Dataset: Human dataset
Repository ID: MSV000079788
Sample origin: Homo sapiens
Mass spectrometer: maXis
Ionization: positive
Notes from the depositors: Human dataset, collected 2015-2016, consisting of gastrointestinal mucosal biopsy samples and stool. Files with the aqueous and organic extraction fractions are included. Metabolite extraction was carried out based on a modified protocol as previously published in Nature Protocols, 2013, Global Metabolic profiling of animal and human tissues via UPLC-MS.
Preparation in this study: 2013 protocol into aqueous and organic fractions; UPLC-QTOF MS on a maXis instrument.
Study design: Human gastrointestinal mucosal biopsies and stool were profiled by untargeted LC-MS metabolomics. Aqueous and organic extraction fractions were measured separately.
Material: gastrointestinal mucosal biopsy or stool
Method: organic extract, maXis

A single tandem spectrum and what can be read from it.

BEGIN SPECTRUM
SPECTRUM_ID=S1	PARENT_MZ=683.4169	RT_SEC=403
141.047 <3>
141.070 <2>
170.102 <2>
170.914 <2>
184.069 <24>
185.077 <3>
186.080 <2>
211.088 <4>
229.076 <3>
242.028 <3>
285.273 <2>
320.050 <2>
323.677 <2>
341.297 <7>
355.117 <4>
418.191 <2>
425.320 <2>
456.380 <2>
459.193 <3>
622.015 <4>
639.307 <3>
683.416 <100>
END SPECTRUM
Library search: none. No confident formula. Small ions: 170.102 C6H12N5O+, 141.070 C11H9+.
